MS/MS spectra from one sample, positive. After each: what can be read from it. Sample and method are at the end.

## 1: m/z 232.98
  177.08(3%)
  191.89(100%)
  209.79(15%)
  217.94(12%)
Likely inorganic or metal-containing ion. Confidence 0.80. Observed at 569 s. Collision energy 35.

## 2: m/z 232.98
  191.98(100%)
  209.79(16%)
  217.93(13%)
Likely inorganic or metal-containing ion. Confidence 0.65. Observed at 571 s. Collision energy 35.

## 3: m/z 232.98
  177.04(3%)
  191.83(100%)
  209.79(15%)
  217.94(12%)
Likely inorganic or metal-containing ion. Confidence 0.65. Observed at 572 s. Collision energy 35.

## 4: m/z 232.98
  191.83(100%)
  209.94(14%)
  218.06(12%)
Likely inorganic or metal-containing ion. Confidence 0.65. Observed at 574 s. Collision energy 35.

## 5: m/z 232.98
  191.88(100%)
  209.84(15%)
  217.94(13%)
Likely inorganic or metal-containing ion. Confidence 0.65. Observed at 576 s. Collision energy 35.

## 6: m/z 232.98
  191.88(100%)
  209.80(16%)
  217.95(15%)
Likely inorganic or metal-containing ion. Confidence 0.65. Observed at 577 s. Collision energy 35.

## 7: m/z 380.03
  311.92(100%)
Likely inorganic or metal-containing ion. This scan alone may not settle the call. Confidence 0.78. Observed at 579 s. Collision energy 35.

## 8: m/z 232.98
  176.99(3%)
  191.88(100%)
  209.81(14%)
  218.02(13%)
Likely inorganic or metal-containing ion. Confidence 0.65. Observed at 579 s. Collision energy 35.

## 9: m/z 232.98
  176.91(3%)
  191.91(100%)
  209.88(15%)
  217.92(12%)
Likely inorganic or metal-containing ion. This scan alone may not settle the call. Confidence 0.78. Observed at 583 s. Collision energy 35.

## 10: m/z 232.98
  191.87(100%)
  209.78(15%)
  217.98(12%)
Likely inorganic or metal-containing ion. Confidence 0.80. Observed at 585 s. Collision energy 35.

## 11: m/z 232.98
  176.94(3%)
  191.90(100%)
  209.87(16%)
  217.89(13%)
Likely inorganic or metal-containing ion. Confidence 0.65. Observed at 586 s. Collision energy 35.

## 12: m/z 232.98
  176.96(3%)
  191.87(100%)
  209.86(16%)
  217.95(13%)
Likely inorganic or metal-containing ion. Confidence 0.65. Observed at 588 s. Collision energy 35.

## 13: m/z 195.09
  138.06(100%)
Best ion formula, uncertain: C8H11N4O2+. This scan alone may not settle the call. Observed at 588 s. Collision energy 35.

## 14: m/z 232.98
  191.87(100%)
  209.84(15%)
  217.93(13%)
Likely inorganic or metal-containing ion. Confidence 0.65. Observed at 590 s. Collision energy 35.

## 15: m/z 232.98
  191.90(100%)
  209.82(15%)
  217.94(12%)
Likely inorganic or metal-containing ion. Confidence 0.65. Observed at 591 s. Collision energy 35.

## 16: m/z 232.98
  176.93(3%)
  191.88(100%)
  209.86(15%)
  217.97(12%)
Likely inorganic or metal-containing ion. Confidence 0.80. Observed at 593 s. Collision energy 35.

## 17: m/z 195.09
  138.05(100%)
Best ion formula, uncertain: C8H11N4O2+. This scan alone may not settle the call. Observed at 594 s. Collision energy 35.

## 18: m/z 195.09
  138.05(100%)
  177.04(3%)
Best ion formula, uncertain: C8H11N4O2+. Confidence 0.75. Observed at 595 s. Collision energy 35.

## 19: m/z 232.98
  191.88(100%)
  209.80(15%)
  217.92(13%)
Likely inorganic or metal-containing ion. This scan alone may not settle the call. Confidence 0.78. Observed at 595 s. Collision energy 35.

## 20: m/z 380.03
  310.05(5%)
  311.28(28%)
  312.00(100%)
Likely inorganic or metal-containing ion. This scan alone may not settle the call. Confidence 0.78. Observed at 596 s. Collision energy 35.

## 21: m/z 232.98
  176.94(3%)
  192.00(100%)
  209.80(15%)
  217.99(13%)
Likely inorganic or metal-containing ion. This scan alone may not settle the call. Confidence 0.78. Observed at 597 s. Collision energy 35.

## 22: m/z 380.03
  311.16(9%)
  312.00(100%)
Likely inorganic or metal-containing ion. This scan alone may not settle the call. Confidence 0.78. Observed at 598 s. Collision energy 35.

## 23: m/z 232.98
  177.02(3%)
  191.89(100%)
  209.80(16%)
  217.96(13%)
Likely inorganic or metal-containing ion. Confidence 0.65. Observed at 598 s. Collision energy 35.

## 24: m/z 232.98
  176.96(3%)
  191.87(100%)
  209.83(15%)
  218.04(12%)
Likely inorganic or metal-containing ion. Confidence 0.65. Observed at 600 s. Collision energy 35.

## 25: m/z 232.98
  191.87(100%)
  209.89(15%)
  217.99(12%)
Likely inorganic or metal-containing ion. Confidence 0.65. Observed at 602 s. Collision energy 35.

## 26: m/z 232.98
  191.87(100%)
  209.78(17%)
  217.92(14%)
Likely inorganic or metal-containing ion. This scan alone may not settle the call. Confidence 0.78. Observed at 603 s. Collision energy 35.

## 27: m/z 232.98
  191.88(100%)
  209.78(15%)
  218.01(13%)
Likely inorganic or metal-containing ion. This scan alone may not settle the call. Confidence 0.78. Observed at 605 s. Collision energy 35.

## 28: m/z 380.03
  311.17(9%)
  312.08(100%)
Likely inorganic or metal-containing ion. This scan alone may not settle the call. Confidence 0.78. Observed at 608 s. Collision energy 35.

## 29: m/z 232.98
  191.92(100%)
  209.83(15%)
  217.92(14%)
Likely inorganic or metal-containing ion. Confidence 0.65. Observed at 608 s. Collision energy 35.

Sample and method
Acquired on: LTQ-FT (Thermo Fisher Scientific)
Sample metadata: a blank or control run
Data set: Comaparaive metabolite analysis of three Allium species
